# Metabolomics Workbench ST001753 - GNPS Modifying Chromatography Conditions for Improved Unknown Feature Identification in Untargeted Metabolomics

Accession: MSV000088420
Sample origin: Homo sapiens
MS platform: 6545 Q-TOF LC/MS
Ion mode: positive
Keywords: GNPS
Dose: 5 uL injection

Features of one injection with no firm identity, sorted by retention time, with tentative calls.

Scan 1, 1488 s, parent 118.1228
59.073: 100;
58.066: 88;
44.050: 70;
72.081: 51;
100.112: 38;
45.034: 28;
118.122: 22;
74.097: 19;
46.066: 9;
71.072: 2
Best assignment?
[M+H]+ of C6H15NO, probably N,N-Diethylethanolamine, CCN(CC)CCO. Likely class: Organonitrogen compounds.
Ranked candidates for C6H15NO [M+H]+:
  N,N-Diethylethanolamine, CCN(CC)CCO: 0.80
  other: 0.20
Assigned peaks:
  44.050 C2H6N+
  45.034 C2H5O+
  46.066 C2H8N+
  58.066 C3H8N+
  72.081 C4H10N+
  74.097 C4H12N+
  100.112 C6H14N+
  118.122 precursor

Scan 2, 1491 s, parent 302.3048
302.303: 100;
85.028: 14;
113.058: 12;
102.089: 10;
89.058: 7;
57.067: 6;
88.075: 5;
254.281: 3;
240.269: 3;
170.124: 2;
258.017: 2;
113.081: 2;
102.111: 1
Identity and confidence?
The ion is C18H40NO2+. A better scan would help confirm this.

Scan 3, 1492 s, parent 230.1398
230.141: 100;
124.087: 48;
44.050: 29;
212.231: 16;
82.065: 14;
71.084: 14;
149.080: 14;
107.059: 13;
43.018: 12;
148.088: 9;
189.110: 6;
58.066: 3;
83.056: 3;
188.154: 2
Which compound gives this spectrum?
The ion is C12H16N5+. Likely class: Diazines. A better scan would help confirm this.
Assigned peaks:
  44.050 C2H6N+
  58.066 C3H8N+
  82.065 C5H8N+
  124.087 C6H10N3+
  148.088 C8H10N3+
  230.141 precursor

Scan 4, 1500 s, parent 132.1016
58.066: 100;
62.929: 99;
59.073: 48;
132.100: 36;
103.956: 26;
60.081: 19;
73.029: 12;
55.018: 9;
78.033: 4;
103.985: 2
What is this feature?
Tentative composition C6H14NO2+.
Ranked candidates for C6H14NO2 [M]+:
  (3-hydroxy-2-oxopropyl)-trimethylazanium, C[N+](C)(C)CC(=O)CO: 0.10
  (2-methoxy-2-oxoethyl)-trimethylazanium, COC(=O)C[N+](C)(C)C: 0.07
  other: 0.83
Assigned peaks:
  55.018 C3H3O+
  58.066 C3H8N+
  60.081 C3H10N+
  73.029 C3H5O2+

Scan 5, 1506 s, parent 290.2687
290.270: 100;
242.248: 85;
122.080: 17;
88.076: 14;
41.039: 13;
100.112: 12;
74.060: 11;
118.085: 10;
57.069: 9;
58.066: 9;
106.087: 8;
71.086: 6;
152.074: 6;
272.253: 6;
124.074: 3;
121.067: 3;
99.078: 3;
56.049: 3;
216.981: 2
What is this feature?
[M+H]+ of C16H35NO3; a weak lead is N,N-bis(2-hydroxyethyl)dodecan-1-amine oxide, CCCCCCCCCCCC[N+]([O-])(CCO)CCO or something close to it. Likely class: Organonitrogen compounds.
Ranked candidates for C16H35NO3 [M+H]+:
  N,N-bis(2-hydroxyethyl)dodecan-1-amine oxide, CCCCCCCCCCCC[N+]([O-])(CCO)CCO: 0.51
  CCCCCCCCCCC(C)[N+]([O-])(CCO)CCO (in silico): 0.03
  other: 0.46
Assigned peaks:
  41.039 C3H5+
  57.069 C4H9+
  58.066 C3H8N+
  71.086 C5H11+
  74.060 C3H8NO+
  88.076 C4H10NO+
  100.112 C6H14N+
  242.248 C15H32NO+
  290.270 precursor

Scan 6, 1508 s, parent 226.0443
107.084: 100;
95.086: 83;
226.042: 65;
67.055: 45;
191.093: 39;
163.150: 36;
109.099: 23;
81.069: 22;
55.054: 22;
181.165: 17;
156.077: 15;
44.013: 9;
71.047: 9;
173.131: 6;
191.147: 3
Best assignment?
Formula: undetermined. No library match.

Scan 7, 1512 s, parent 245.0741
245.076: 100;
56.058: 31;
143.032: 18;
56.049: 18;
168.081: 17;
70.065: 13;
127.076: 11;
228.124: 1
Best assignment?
Small ions: 56.049 C3H6N+. Formula: undetermined. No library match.

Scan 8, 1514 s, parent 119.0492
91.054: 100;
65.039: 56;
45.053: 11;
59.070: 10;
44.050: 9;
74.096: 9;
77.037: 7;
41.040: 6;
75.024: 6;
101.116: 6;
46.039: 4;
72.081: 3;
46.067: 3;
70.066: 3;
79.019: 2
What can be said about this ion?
The ion is C8H7O+.
Ranked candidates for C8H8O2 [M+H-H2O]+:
  Phenylacetic acid, O=C(O)Cc1ccccc1: 0.30
  other: 0.70
Assigned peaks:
  65.039 C5H5+
  77.037 C6H5+
  91.054 C7H7+

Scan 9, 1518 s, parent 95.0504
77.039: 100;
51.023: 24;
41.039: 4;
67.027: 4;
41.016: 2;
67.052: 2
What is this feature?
Precursor loses H2O to 77.039. Small ions: 77.039 C6H5+, 51.023 C4H3+. Formula: undetermined. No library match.

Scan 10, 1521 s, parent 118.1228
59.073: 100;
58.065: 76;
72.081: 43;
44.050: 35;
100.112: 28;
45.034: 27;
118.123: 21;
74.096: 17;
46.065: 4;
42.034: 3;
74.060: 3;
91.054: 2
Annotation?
[M+H]+ of C6H15NO, probably N,N-Diethylethanolamine, CCN(CC)CCO. Likely class: Organonitrogen compounds.
Ranked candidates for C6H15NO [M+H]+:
  N,N-Diethylethanolamine, CCN(CC)CCO: 0.80
  other: 0.20
Assigned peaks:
  44.050 C2H6N+
  45.034 C2H5O+
  46.065 C2H8N+
  58.065 C3H8N+
  72.081 C4H10N+
  74.096 C4H12N+
  100.112 C6H14N+
  118.123 precursor

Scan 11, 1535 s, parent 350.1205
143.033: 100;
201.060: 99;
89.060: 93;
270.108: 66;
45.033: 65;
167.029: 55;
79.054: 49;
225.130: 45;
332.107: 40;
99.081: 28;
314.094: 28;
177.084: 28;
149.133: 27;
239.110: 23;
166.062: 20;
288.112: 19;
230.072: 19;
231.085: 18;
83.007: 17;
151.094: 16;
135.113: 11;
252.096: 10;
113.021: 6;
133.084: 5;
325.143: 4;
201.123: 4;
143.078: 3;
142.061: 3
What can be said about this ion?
Small ions: 149.133 C11H17+, 99.081 C6H11O+, 89.060 C4H9O2+, 79.054 C6H7+, 45.033 C2H5O+. Candidate ion formulas, none certain: C12H20N3O9+ (81% of fragment height). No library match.

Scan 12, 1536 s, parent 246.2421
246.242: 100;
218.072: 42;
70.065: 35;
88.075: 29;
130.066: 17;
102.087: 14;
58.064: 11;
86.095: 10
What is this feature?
Tentative composition C14H32NO2+.

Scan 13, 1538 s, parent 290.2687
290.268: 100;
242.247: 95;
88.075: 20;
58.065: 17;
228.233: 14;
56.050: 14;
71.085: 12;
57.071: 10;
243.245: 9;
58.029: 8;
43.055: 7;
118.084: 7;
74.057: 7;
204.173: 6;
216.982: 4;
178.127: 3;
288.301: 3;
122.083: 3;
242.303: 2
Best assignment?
[M+H]+ of C16H35NO3; a weak lead is N,N-bis(2-hydroxyethyl)dodecan-1-amine oxide, CCCCCCCCCCCC[N+]([O-])(CCO)CCO or something close to it.
Ranked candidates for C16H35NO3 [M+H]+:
  N,N-bis(2-hydroxyethyl)dodecan-1-amine oxide, CCCCCCCCCCCC[N+]([O-])(CCO)CCO: 0.65
  other: 0.35
Assigned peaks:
  43.055 C3H7+
  56.050 C3H6N+
  57.071 C4H9+
  58.029 C2H4NO+
  58.065 C3H8N+
  71.085 C5H11+
  88.075 C4H10NO+
  228.233 C14H30NO+
  242.247 C15H32NO+
  290.268 precursor

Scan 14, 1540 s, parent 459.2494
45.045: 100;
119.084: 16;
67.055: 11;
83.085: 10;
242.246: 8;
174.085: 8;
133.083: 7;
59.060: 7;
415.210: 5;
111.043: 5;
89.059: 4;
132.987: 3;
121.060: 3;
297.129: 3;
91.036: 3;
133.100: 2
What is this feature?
Small ions: 83.085 C6H11+, 67.055 C5H7+, 59.060 C2H7N2+. Formula: undetermined. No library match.

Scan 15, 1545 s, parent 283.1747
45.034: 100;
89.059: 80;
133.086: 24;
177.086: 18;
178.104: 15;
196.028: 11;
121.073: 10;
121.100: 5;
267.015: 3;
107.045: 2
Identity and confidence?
Tentatively Hexaethylene glycol, OCCOCCOCCOCCOCCOCCO (C12H26O7, [M+H]+).
Ranked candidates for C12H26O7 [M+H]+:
  Hexaethylene glycol, OCCOCCOCCOCCOCCOCCO: 0.68
  other: 0.32
Assigned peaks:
  45.034 C2H5O+
  89.059 C4H9O2+
  133.086 C6H13O3+

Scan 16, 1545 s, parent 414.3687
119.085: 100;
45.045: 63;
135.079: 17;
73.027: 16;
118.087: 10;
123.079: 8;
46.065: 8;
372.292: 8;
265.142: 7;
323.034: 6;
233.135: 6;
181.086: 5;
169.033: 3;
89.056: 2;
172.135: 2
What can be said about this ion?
Small ions: 119.085 C9H11+, 73.027 C3H5O2+, 46.065 C2H8N+. Candidate ion formulas, none certain: C23H48N3O3+ (60% of fragment height). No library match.

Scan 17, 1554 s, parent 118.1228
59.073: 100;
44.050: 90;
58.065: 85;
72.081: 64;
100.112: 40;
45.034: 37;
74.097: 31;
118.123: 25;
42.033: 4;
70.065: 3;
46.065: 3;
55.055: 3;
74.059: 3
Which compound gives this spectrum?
[M+H]+ of C6H15NO, probably N,N-Diethylethanolamine, CCN(CC)CCO.
Ranked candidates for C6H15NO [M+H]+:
  N,N-Diethylethanolamine, CCN(CC)CCO: 0.80
  other: 0.20
Assigned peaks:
  44.050 C2H6N+
  45.034 C2H5O+
  58.065 C3H8N+
  72.081 C4H10N+
  74.097 C4H12N+
  100.112 C6H14N+
  118.123 precursor

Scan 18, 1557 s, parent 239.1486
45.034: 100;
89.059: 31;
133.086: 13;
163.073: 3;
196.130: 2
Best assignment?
[M+H]+ of C10H22O6; probably pentaethylene glycol, OCCOCCOCCOCCOCCO or a near isomer.
Ranked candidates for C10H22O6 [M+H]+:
  pentaethylene glycol, OCCOCCOCCOCCOCCO: 0.38
  other: 0.62
Assigned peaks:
  45.034 C2H5O+
  89.059 C4H9O2+
  133.086 C6H13O3+

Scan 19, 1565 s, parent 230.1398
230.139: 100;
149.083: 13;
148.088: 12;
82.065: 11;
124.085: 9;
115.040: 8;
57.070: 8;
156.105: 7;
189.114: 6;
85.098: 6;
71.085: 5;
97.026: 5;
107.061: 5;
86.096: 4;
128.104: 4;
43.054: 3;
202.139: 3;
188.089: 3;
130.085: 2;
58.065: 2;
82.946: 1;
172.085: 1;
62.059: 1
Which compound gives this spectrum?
Tentative composition C12H16N5+. Likely class: Diazines. A better scan would help confirm this.
Assigned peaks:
  43.054 C3H7+
  57.070 C4H9+
  58.065 C3H8N+
  71.085 C5H11+
  82.065 C5H8N+
  86.096 C5H12N+
  107.061 C6H7N2+
  148.088 C8H10N3+
  149.083 C7H9N4+
  189.114 C10H13N4+
  230.139 precursor
